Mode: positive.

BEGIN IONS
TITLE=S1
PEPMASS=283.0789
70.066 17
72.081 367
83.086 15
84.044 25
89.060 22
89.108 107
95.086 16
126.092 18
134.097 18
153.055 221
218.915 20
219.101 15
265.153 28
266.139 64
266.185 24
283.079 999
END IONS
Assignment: Low-mass fragments fit 153.055 C8H9O3+, 89.108 C4H13N2+, 89.060 C4H9O2+, 84.044 C4H6NO+, 72.081 C4H10N+. Formula candidates: C9H11N6O5+, score 0.12. RT = 6.6 min

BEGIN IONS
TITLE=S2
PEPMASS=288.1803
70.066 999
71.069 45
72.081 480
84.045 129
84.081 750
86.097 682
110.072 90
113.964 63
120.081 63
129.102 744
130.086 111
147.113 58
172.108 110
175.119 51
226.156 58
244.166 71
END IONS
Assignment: Low-mass fragments fit 130.086 C6H12NO2+, 129.102 C6H13N2O+, 120.081 C8H10N+, 110.072 C5H8N3+, 86.097 C5H12N+, 84.081 C5H10N+, 84.045 C4H6NO+, 72.081 C4H10N+, 70.066 C4H8N+. Often a marker: 86.097 (leucine or isoleucine immonium), 84.081 (lysine or pipecolate immonium), 70.066 (proline immonium); isomers are possible. RT = 7.3 min

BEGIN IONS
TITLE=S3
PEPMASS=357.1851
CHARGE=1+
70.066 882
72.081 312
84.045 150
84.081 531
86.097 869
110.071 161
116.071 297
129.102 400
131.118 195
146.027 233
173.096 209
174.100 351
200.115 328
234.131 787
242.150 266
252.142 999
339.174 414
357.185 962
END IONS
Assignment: Precursor loses H2O to 339.174. Formula candidates: C17H29N2O4S+, score 0.69. If right, neutral C17H28N2O4S, [M+H]+. Under C17H29N2O4S+: assigned ions: 339.174 C17H27N2O3S+, 252.142 C14H22NOS+, 234.131 C14H20NS+, 173.096 C12H13O+, 146.027 C5H8NO2S+, 131.118 C6H15N2O+, 129.102 C6H13N2O+, 116.071 C5H10NO2+, 86.097 C5H12N+, 84.081 C5H10N+, 84.045 C4H6NO+, 72.081 C4H10N+, 70.066 C4H8N+. RT = 7.4 min

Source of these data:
Sample origin: Solanum lycopersicum
Acquired on: Q Exactive
Preparation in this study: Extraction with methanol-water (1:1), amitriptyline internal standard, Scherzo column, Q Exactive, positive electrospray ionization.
Extract: methanol-water (1:1)
Method: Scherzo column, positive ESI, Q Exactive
Material: Skin
Data set: Tomato Endophyte Positive Mode
Repository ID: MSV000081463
